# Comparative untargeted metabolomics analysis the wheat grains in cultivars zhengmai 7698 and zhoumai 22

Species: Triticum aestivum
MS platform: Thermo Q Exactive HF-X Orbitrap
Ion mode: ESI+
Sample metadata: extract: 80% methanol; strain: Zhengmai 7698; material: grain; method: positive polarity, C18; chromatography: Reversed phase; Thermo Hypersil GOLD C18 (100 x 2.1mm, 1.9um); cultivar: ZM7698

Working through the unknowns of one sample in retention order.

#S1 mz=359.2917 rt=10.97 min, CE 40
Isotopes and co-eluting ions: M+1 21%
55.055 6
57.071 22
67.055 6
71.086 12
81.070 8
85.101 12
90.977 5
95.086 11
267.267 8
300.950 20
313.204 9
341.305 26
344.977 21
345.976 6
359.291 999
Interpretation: Low-mass fragments fit 95.086 C7H11+, 85.101 C6H13+, 81.070 C6H9+, 71.086 C5H11+, 67.055 C5H7+, 57.071 C4H9+, 55.055 C4H7+.

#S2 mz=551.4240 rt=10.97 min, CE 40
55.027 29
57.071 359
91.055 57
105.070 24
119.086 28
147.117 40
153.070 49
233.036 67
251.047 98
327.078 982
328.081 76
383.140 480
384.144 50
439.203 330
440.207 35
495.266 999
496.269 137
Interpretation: Low-mass fragments fit 91.055 C7H7+, 57.071 C4H9+. The spectrum may be mixed.

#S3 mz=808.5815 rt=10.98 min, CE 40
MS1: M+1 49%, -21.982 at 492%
57.071 90 C4H9+
60.081 33
67.055 167 C5H7+
69.071 111 C5H9+
71.074 128
71.086 50 C5H11+
79.055 61 C6H7+
81.070 190 C6H9+
83.086 77 C6H11+
86.097 705 C5H12N+
91.054 31
93.070 59 C7H9+
95.086 164 C7H11+
97.102 42 C7H13+
109.101 64 C8H13+
121.101 35
125.000 180
146.982 999 C2H5NaO4P+
184.073 794
214.833 107
214.860 55
300.946 29
603.535 59
625.516 545
626.521 53
749.508 520 C41H75NaO8P+ loss of C3H9N
750.508 62 C40H74NNaO8P+ loss of C4H10
808.582 781 C44H84NNaO8P+ precursor
Interpretation: Best ion formula, uncertain: C44H84NNaO8P+. Class: Glycerophospholipids.

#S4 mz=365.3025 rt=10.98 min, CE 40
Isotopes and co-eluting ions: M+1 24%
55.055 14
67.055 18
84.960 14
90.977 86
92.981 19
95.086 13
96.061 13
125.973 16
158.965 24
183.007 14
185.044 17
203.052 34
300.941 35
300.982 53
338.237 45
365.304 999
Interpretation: Low-mass fragments fit 95.086 C7H11+, 67.055 C5H7+, 55.055 C4H7+.

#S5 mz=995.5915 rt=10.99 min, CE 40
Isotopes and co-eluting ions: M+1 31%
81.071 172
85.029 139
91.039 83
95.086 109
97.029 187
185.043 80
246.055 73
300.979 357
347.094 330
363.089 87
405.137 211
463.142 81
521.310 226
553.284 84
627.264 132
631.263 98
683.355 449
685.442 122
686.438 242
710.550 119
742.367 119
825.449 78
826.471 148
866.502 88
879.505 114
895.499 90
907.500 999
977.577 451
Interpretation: Low-mass fragments fit 97.029 C5H5O2+, 95.086 C7H11+, 91.039 C3H7O3+, 85.029 C4H5O2+, 81.071 C6H9+.

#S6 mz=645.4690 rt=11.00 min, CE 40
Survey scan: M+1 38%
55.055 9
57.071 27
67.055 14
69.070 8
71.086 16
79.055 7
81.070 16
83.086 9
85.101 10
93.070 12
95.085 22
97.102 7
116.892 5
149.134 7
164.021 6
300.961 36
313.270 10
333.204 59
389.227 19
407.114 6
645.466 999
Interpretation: Low-mass fragments fit 97.102 C7H13+, 95.085 C7H11+, 93.070 C7H9+, 85.101 C6H13+, 83.086 C6H11+, 81.070 C6H9+, 79.055 C6H7+, 71.086 C5H11+, 69.070 C5H9+, 67.055 C5H7+, 57.071 C4H9+, 55.055 C4H7+.

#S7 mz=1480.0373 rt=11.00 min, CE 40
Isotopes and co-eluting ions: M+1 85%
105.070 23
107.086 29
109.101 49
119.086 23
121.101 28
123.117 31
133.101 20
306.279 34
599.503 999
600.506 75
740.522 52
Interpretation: Ion formula C82H149N2O16P2+; adduct and structure open. Another ion of the same compound would help confirm this. Much of the strong signal is not assigned to this ion.

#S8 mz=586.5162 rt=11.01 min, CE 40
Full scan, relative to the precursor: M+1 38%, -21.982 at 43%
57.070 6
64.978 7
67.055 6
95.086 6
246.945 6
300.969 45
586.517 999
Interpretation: Best ion formula, uncertain: C36H69NNaO3+. Another ion of the same compound would help confirm this.

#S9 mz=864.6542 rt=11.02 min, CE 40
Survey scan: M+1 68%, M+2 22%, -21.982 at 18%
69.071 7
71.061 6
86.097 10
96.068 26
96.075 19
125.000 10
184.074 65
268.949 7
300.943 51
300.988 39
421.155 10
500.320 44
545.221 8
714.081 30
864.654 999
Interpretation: Low-mass fragments fit 86.097 C5H12N+, 71.061 C3H7N2+, 69.071 C5H9+.

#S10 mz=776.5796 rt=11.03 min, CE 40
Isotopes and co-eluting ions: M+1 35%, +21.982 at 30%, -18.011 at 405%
60.082 31
86.097 209 C5H12N+
125.000 163 C2H6O4P+
184.073 999 C5H15NO4P+
214.146 32
Interpretation: C42H83NO9P+; most likely C42H82NO9P as [M+H]+. No structure assigned. Class: Glycerophospholipids.

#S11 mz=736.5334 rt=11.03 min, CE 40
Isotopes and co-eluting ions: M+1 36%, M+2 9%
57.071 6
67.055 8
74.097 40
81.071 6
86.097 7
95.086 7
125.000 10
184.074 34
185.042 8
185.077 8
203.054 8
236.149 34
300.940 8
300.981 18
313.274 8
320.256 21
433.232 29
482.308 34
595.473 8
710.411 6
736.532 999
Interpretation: Low-mass fragments fit 95.086 C7H11+, 86.097 C5H12N+, 81.071 C6H9+, 74.097 C4H12N+, 67.055 C5H7+, 57.071 C4H9+.

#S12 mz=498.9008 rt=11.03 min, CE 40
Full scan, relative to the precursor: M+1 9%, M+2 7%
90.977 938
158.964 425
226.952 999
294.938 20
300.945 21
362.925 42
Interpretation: Probably not a sample metabolite as such: salt cluster ion, C7H3O10F6Na6+.

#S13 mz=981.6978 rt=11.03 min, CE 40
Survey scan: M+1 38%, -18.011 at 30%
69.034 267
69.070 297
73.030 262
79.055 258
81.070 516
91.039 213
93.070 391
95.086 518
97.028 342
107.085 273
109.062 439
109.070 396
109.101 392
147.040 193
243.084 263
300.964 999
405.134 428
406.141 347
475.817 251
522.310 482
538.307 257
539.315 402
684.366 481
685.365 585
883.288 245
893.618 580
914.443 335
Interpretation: Low-mass fragments fit 109.101 C8H13+, 107.085 C8H11+, 95.086 C7H11+, 93.070 C7H9+, 91.039 C3H7O3+, 81.070 C6H9+, 79.055 C6H7+, 69.070 C5H9+, 69.034 C4H5O+.

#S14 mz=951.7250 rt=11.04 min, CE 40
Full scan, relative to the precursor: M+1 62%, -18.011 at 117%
67.055 64 C5H7+
69.070 16 C5H9+
79.055 26 C6H7+
81.070 63 C6H9+
83.086 9 C6H11+
91.054 18 C7H7+
93.070 22 C7H9+
95.086 43 C7H11+
97.101 12 C7H13+
99.081 9 C6H11O+
105.070 7 C8H9+
107.086 13 C8H11+
109.101 19 C8H13+
119.086 9 C9H11+
121.101 13 C9H13+
123.117 7 C9H15+
170.074 5
215.065 47
215.091 17 C8H16NaO5+
300.985 12
312.803 6
336.801 5
351.216 7 C18H32NaO5+
353.229 48
671.483 46
769.152 6
951.725 999 C57H100NaO9+ precursor
Interpretation: Best ion formula, uncertain: C57H100NaO9+.

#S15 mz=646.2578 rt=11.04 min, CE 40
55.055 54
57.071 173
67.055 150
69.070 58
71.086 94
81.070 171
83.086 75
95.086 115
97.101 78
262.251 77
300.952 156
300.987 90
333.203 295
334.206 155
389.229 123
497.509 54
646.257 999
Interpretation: Low-mass fragments fit 97.101 C7H13+, 95.086 C7H11+, 83.086 C6H11+, 81.070 C6H9+, 71.086 C5H11+, 69.070 C5H9+, 67.055 C5H7+, 57.071 C4H9+, 55.055 C4H7+. The spectrum may be mixed.
